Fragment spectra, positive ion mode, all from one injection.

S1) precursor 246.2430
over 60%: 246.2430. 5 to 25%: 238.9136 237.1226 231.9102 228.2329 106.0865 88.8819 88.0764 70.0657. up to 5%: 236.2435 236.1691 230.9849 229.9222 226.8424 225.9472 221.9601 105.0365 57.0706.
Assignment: Losses from the precursor: H2O to 228.2329. Ion formula probably C14H32NO2+. RT 435 s.

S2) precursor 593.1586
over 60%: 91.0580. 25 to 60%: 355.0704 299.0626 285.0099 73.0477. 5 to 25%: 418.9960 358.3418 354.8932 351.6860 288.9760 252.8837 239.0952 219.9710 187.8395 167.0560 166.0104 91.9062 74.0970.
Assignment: Likely siloxane background ion. RT 382 s.

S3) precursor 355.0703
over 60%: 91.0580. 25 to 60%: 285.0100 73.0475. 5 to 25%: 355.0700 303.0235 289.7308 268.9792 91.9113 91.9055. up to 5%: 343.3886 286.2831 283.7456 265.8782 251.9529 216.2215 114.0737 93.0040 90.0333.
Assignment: Likely siloxane background ion. RT 335 s.

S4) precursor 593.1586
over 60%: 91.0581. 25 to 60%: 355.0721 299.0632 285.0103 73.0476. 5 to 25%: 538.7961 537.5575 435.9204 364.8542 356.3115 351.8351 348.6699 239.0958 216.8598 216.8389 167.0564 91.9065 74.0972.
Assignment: Likely siloxane background ion. RT 410 s.

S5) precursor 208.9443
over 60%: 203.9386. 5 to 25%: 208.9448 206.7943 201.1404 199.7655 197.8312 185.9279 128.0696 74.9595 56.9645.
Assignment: Likely inorganic or metal-containing ion. RT 348 s.

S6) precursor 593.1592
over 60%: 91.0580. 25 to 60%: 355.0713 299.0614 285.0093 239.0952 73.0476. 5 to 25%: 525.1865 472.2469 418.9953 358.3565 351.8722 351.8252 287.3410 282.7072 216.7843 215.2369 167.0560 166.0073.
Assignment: Likely siloxane background ion. RT 349 s.

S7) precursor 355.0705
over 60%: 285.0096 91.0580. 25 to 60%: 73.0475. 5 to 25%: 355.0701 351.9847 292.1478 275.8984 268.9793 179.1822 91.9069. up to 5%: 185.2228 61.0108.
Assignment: Likely siloxane background ion. RT 364 s.

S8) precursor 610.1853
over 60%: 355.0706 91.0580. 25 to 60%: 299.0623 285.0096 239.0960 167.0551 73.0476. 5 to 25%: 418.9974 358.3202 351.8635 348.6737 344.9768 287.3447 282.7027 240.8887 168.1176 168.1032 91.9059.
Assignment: Likely siloxane background ion. RT 394 s.

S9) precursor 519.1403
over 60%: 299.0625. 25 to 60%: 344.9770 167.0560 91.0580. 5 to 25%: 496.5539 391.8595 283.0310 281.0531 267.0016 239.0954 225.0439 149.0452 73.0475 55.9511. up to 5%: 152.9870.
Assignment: Likely siloxane background ion. RT 335 s.

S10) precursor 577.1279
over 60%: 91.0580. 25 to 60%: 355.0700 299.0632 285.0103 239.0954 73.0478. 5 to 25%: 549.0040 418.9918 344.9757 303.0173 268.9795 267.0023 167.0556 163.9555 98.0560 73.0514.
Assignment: Likely siloxane background ion. RT 337 s.

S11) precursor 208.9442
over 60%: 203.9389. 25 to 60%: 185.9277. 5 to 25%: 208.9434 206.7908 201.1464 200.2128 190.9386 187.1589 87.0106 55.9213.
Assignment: Likely inorganic or metal-containing ion. RT 389 s.

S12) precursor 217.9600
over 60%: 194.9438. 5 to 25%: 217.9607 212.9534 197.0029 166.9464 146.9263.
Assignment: Likely inorganic or metal-containing ion. RT 369 s.

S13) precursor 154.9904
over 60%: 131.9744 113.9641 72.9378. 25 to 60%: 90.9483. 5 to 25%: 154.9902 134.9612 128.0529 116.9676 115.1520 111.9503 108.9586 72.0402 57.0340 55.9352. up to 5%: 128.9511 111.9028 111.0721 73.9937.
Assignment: Likely inorganic or metal-containing ion. RT 332 s.

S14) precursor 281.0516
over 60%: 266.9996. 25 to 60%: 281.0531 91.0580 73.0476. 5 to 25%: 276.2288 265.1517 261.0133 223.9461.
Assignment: Likely siloxane background ion. RT 346 s.

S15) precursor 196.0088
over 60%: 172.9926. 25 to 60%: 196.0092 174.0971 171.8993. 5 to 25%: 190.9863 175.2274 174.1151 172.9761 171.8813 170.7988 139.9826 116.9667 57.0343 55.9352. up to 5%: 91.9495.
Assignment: Likely inorganic or metal-containing ion. This scan alone may not settle the call. RT 333 s.

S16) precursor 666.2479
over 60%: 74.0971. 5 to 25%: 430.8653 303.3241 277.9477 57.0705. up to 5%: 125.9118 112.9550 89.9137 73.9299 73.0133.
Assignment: No annotation. RT 355 s.

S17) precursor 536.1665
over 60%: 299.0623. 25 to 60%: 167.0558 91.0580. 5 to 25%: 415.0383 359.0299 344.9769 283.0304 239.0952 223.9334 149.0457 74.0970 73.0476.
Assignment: Likely siloxane background ion. RT 323 s.

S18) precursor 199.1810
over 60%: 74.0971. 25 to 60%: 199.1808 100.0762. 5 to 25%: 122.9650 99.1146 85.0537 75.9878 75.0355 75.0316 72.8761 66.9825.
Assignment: Ion C11H23N2O+, likely [M+H]+ of C11H22N2O; structure open. RT 423 s.
Possible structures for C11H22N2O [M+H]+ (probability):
3-cyclohexyl-1,1-diethylurea, CCN(CC)C(=O)NC1CCCCC1: 0.46
none of these: 0.54

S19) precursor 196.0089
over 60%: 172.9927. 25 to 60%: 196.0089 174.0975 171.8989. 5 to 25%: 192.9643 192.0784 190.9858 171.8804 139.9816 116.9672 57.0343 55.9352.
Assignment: Likely inorganic or metal-containing ion. This scan alone may not settle the call. RT 368 s.

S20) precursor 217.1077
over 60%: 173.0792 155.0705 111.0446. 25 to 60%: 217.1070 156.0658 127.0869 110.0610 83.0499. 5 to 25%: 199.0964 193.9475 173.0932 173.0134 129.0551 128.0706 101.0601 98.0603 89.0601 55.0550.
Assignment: Losses from the precursor: C6H10O5 to 55.0550. Ion formula probably C10H17O5+. RT 321 s.

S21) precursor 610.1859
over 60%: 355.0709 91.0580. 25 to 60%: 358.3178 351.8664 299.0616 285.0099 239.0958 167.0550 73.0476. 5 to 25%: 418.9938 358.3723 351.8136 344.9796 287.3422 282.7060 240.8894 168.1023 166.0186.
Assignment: Likely siloxane background ion. This scan alone may not settle the call. RT 322 s.

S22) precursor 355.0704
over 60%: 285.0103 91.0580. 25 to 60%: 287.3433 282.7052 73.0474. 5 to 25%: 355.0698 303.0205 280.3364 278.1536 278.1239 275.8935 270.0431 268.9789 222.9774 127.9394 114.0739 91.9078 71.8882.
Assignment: Likely siloxane background ion. RT 409 s.

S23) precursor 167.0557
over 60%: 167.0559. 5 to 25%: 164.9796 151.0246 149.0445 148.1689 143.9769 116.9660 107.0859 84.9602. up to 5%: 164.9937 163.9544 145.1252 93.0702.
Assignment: Losses from the precursor: H2O to 149.0445. RT 377 s.

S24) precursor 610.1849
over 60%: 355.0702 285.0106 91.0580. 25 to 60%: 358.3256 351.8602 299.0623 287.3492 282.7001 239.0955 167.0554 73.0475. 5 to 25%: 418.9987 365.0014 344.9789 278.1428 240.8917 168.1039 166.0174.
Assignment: Likely siloxane background ion. This scan alone may not settle the call. RT 432 s.

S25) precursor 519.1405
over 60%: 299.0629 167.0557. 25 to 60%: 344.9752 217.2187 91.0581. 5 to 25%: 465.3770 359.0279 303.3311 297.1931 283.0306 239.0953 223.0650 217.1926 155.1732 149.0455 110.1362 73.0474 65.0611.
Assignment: Likely siloxane background ion. RT 404 s.

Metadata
Instrument: Q Exactive HF
Study design: Method validation of native metabolomics, where chymotrypsin is infused post-column to detect protein-small molecule binding. Runs include a cyanobacterial crude extract, blanks, QC and standards or purified compounds tested for binding.
Sample metadata: run type: standard
Dataset: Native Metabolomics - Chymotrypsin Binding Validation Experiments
